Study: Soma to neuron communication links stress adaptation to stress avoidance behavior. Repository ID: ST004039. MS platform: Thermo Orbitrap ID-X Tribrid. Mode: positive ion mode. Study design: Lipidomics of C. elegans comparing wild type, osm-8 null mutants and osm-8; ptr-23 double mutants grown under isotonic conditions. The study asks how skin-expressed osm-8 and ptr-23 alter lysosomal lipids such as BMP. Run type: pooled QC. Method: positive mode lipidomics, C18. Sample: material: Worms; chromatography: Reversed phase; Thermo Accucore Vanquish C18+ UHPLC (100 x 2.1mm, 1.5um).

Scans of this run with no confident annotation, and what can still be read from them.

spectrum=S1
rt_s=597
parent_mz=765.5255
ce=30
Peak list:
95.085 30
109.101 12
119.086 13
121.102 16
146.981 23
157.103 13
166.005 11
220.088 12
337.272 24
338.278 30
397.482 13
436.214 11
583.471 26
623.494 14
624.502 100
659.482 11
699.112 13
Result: [M+H]+ of PE 38:6, C43H74NO8P. The selected precursor is its M+1 isotope peak. Confidence 0.93.

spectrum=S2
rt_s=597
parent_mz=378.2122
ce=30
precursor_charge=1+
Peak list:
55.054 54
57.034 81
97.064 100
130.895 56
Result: Best ion formula, uncertain: C17H32NO8+. This scan alone may not settle the call. Confidence 0.89.
Peaks:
  55.054 C4H7+
  57.034 C3H5O+
  97.064 C6H9O+

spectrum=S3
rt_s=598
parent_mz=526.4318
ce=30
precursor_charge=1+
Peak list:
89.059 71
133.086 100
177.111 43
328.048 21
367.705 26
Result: Likely formula C27H56O8 ([M+NH4]+, ion C27H60NO8+). Class: Organooxygen compounds. This scan alone may not settle the call. Confidence 0.86.
Chance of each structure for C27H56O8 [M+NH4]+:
  CCCCCCCCCCCCCOCCOCCOCCOCCOCCOCCOCCO, p=22%
  CC(C)CCCCCCCCCCOCCOCCOCCOCCOCCOCCOCCO, p=6%
  CCCCCCCCCCCC(C)OCCOCCOCCOCCOCCOCCOCCO (in silico), p=3%
  none of these, p=69%

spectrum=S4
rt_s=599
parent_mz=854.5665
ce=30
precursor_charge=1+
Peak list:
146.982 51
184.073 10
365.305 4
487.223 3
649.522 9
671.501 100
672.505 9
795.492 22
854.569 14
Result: Likely formula C48H82NO8P ([M+Na]+, ion C48H82NNaO8P+). Class: Glycerophospholipids. Confidence 0.86.
Peaks:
  146.982 C2H5NaO4P+
  795.492 C45H73NaO8P+ (C3H9N lost)
  854.569 precursor

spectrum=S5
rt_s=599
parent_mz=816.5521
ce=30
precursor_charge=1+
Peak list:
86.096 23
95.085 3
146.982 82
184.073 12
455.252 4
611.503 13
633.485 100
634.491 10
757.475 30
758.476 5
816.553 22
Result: Likely formula C45H80NO8P ([M+Na]+, ion C45H80NNaO8P+). Class: Glycerophospholipids. Confidence 0.88.
Peaks:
  86.096 C5H12N+
  146.982 C2H5NaO4P+
  611.503 C40H67O4+
  634.491 C36H70NNaO4P+
  757.475 C42H71NaO8P+ (C3H9N lost)
  816.553 precursor

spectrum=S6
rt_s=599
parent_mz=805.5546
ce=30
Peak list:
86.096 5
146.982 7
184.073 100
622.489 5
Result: The ion is C44H80NNaO8P+. Class: Glycerophospholipids. The selected precursor is its M+1 isotope peak. Confidence 0.97.

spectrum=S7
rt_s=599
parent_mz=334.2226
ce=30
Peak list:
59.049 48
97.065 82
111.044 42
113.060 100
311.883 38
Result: Best ion formula, uncertain: C16H32NO6+. Confidence 0.52. The spectrum may be mixed.
Peaks:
  59.049 C3H7O+
  97.065 C6H9O+
  111.044 C6H7O2+
  113.060 C6H9O2+

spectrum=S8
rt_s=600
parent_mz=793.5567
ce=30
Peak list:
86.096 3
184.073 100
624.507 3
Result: [M+H]+ of C45H78NO8P; a weak lead is PE-NMe2(18:2(9Z,12Z)/20:4(8Z,11Z,14Z,17Z)), CCC=CCC=CCC=CCC=CCCCCCCC(=O)OC(COC(=O)CCCCCCCC=CCC=CCCCCC)COP(=O)(O)OCCN(C)C or something close to it. Class: Glycerophospholipids. The selected precursor is its M+1 isotope peak. Confidence 0.52.

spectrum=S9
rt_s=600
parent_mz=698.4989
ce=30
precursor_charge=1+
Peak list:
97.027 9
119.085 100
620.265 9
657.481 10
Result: Best ion formula, uncertain: C42H68NO7+. Confidence 0.51.
Peaks:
  119.085 C9H11+

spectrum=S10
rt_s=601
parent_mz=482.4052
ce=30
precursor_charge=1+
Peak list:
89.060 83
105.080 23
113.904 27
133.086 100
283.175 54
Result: Likely formula C25H52O7 ([M+NH4]+, ion C25H56NO7+). Class: Organooxygen compounds. This scan alone may not settle the call. Confidence 0.89.
Chance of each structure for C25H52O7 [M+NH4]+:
  CCCCCCCCCCCCCOCCOCCOCCOCCOCCOCCO, p=34%
  none of these, p=66%
Peaks:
  283.175 C12H27O7+

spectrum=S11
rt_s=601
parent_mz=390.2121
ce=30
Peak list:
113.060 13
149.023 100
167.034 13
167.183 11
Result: Best ion formula, uncertain: C18H32NO8+. Confidence 0.72. The spectrum may be mixed.
Peaks:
  113.060 C6H9O2+
  149.023 C8H5O3+
  167.034 C8H7O4+

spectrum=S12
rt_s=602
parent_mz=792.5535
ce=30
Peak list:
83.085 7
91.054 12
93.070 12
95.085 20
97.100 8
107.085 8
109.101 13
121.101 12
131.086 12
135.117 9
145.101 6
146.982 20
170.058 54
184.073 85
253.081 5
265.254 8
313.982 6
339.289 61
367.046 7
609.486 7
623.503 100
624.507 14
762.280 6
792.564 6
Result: Likely formula C45H78NO8P ([M+H]+, ion C45H79NO8P+). Class: Glycerophospholipids. Confidence 0.98.
Chance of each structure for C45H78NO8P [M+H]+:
  PE-NMe2(20:5(5Z,8Z,11Z,14Z,17Z)/18:1(9Z)), CCC=CCC=CCC=CCC=CCC=CCCCC(=O)OCC(COP(=O)(O)OCCN(C)C)OC(=O)CCCCCCCC=CCCCCCCCC, p=7%
  PE-NMe2(18:1(9Z)/20:5(5Z,8Z,11Z,14Z,17Z)), CCC=CCC=CCC=CCC=CCC=CCCCC(=O)OC(COC(=O)CCCCCCCC=CCCCCCCCC)COP(=O)(O)OCCN(C)C, p=5%
  none of these, p=88%
Peaks:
  83.085 C6H11+
  91.054 C7H7+
  93.070 C7H9+
  95.085 C7H11+
  97.100 C7H13+
  107.085 C8H11+
  109.101 C8H13+
  121.101 C9H13+
  131.086 C10H11+
  135.117 C10H15+
  145.101 C11H13+
  170.058 C4H13NO4P+
  184.073 C5H15NO4P+
  339.289 C21H39O3+
  623.503 C41H67O4+

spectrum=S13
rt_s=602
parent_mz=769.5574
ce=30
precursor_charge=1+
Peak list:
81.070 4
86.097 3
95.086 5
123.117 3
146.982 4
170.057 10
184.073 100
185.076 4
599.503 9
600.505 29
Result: [M+H]+ of C43H78NO8P; a weak lead is CCCCCC=CCC=CCC=CCCCCC(=O)OC(COC(=O)CCCCCCCCCC=CCCCCCC)COP(=O)(O)OCCN(C)C or something close to it. The selected precursor is its M+1 isotope peak. Confidence 0.52.

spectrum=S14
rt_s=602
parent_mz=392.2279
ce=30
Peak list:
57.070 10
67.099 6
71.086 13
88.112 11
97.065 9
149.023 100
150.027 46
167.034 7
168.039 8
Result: Best ion formula, uncertain: C18H34NO8+. This ion alone may not settle the call. Confidence 0.59. The spectrum may be mixed.
Peaks:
  57.070 C4H9+
  71.086 C5H11+
  88.112 C5H14N+
  97.065 C6H9O+
  149.023 C8H5O3+
  167.034 C8H7O4+

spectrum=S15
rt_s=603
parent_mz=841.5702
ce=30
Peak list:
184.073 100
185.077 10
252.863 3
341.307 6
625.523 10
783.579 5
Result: Best ion formula, uncertain: C45H82N2O10P+. The spectrum may be mixed.
Peaks:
  184.073 C5H15NO4P+
